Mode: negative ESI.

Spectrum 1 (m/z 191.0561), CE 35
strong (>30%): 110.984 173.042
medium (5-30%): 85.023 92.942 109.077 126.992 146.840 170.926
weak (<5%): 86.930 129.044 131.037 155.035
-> C7H11O6-; most likely C7H12O6 as [M-H]-. No structure assigned. Some main peaks are unassigned, so the spectrum may be mixed. The spectrum may be mixed. Observed at 1316 s.

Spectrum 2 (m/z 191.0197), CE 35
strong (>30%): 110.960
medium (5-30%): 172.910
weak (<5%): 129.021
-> Best ion formula, uncertain: C6H7O7-. Some main peaks are unassigned, so the spectrum may be mixed. The spectrum may be mixed. Observed at 1253 s.

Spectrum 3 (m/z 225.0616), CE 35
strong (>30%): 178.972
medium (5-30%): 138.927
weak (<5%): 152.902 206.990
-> Best ion formula, uncertain: C7H13O8-. A better scan would help confirm this. Some main peaks are unassigned, so the spectrum may be mixed. Observed at 1290 s.

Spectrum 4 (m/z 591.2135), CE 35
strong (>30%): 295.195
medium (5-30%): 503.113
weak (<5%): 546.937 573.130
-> Ranked ion formulas (unconfirmed): C35H31N2O7- 0.14. Observed at 1275 s.

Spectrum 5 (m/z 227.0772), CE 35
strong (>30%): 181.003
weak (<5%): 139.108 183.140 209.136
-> The ion is C7H15O8-. A better scan would help confirm this. Some main peaks are unassigned, so the spectrum may be mixed. Observed at 1288 s.

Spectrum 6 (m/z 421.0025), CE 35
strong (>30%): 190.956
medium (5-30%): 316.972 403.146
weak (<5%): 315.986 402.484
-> Likely inorganic or metal-containing ion. Observed at 1257 s.

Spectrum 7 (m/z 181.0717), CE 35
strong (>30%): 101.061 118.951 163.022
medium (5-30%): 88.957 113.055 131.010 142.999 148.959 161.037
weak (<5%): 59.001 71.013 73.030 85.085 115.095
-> Best ion formula, uncertain: C6H13O6-. Some main peaks are unassigned, so the spectrum may be mixed. Observed at 1268 s.

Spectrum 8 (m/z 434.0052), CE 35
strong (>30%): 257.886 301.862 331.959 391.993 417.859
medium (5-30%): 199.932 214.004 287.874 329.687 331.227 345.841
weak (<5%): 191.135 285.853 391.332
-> Likely inorganic or metal-containing ion. Observed at 1259 s.

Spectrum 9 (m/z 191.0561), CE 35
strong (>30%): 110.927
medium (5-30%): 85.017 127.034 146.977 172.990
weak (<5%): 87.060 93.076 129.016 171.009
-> Best ion formula, uncertain: C7H11O6-. Some main peaks are unassigned, so the spectrum may be mixed. The spectrum may be mixed. Observed at 1286 s.

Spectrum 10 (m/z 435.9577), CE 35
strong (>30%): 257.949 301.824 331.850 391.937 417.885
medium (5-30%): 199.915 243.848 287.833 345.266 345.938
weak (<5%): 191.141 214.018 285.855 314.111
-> Likely inorganic or metal-containing ion. Observed at 1264 s.

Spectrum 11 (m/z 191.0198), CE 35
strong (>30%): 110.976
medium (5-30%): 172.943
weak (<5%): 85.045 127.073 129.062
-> Likely inorganic or metal-containing ion. The spectrum may be mixed. Observed at 1250 s.

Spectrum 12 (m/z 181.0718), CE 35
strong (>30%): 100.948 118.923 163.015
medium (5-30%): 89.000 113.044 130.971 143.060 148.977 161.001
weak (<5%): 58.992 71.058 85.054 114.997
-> Best ion formula, uncertain: C6H13O6-. Some main peaks are unassigned, so the spectrum may be mixed. Observed at 1265 s.

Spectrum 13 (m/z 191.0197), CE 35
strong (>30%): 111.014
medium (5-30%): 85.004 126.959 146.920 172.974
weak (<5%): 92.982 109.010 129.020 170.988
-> Best ion formula, uncertain: C6H7O7-. Some main peaks are unassigned, so the spectrum may be mixed. The spectrum may be mixed. Observed at 1283 s.

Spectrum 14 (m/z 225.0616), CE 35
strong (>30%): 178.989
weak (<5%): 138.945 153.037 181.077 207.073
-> Best ion formula, uncertain: C7H13O8-. A better scan would help confirm this. Some main peaks are unassigned, so the spectrum may be mixed. The spectrum may be mixed. Observed at 1320 s.

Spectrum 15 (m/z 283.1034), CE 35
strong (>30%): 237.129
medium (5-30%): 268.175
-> Ranked ion formulas (unconfirmed): C14H20ClN2S- 0.25. Observed at 1304 s.

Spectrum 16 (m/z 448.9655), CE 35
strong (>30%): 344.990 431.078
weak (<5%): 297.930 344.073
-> Best ion formula, uncertain: C7H16O16P3-. Some main peaks are unassigned, so the spectrum may be mixed. Observed at 1259 s.

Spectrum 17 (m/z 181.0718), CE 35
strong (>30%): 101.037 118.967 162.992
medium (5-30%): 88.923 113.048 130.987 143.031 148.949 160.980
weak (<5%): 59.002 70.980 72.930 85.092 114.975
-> Best ion formula, uncertain: C6H13O6-. Some main peaks are unassigned, so the spectrum may be mixed. Observed at 1300 s.

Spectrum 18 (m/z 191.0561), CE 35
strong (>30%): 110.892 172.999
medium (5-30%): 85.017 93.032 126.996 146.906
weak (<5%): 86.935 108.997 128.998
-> Best ion formula, uncertain: C7H11O6-. A better scan would help confirm this. Some main peaks are unassigned, so the spectrum may be mixed. The spectrum may be mixed. Observed at 1284 s.

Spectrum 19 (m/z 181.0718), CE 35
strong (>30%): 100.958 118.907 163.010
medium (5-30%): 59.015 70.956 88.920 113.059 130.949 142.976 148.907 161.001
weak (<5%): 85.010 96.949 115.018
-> Best ion formula, uncertain: C6H13O6-. Some main peaks are unassigned, so the spectrum may be mixed. The spectrum may be mixed. Observed at 1298 s.

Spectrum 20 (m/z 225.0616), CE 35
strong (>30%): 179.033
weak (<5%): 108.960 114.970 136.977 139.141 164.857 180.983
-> The ion is C7H13O8-. A better scan would help confirm this. Some main peaks are unassigned, so the spectrum may be mixed. Observed at 1251 s.

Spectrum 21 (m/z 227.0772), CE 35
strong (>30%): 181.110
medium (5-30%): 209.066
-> Best ion formula, uncertain: C7H15O8-. A better scan would help confirm this. Some main peaks are unassigned, so the spectrum may be mixed. The spectrum may be mixed. Observed at 1317 s.

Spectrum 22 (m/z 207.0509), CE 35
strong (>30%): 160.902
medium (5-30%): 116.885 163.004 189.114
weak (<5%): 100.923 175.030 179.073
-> The ion is C7H11O7-. A better scan would help confirm this. Some main peaks are unassigned, so the spectrum may be mixed. The spectrum may be mixed. Observed at 1317 s.

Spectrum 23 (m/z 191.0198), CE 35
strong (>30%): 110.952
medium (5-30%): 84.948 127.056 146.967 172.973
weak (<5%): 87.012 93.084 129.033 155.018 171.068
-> Likely inorganic or metal-containing ion. The spectrum may be mixed. Observed at 1280 s.

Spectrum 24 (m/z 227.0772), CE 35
strong (>30%): 181.035 [C5H9O7- (loss of C2H6O)]
weak (<5%): 208.965
-> Best ion formula, uncertain: C7H15O8-. The spectrum may be mixed. Observed at 1314 s.

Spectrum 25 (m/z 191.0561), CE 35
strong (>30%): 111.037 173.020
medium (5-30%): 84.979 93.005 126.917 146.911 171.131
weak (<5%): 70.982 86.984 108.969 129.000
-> Best ion formula, uncertain: C7H11O6-. Some main peaks are unassigned, so the spectrum may be mixed. The spectrum may be mixed. Observed at 1311 s.

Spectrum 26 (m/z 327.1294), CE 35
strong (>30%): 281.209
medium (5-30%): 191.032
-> Best ion formula, uncertain: C12H23O10-. A better scan would help confirm this. Some main peaks are unassigned, so the spectrum may be mixed. Observed at 1295 s.

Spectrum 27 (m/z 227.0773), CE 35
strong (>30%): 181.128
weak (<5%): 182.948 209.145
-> Best ion formula, uncertain: C7H15O8-. This ion alone may not settle the call. Some main peaks are unassigned, so the spectrum may be mixed. Observed at 1282 s.

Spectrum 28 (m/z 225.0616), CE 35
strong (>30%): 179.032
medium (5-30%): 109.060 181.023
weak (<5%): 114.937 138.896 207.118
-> The ion is C7H13O8-. A better scan would help confirm this. Some main peaks are unassigned, so the spectrum may be mixed. Observed at 1248 s.

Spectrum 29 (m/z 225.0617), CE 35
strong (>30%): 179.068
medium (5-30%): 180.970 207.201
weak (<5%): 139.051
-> Best ion formula, uncertain: C7H13O8-. A better scan would help confirm this. Some main peaks are unassigned, so the spectrum may be mixed. Observed at 1297 s.

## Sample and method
Listed for the study as a whole: Petroselinum crispum, blank sample
Mass spectrometer: LTQ-FT (Thermo Fisher Scientific)
This injection: treatment: greenhouse grown, 15N labeled; tissue: shoot; organism: Petroselinum crispum
Dataset: LC-MS analysis of parsley
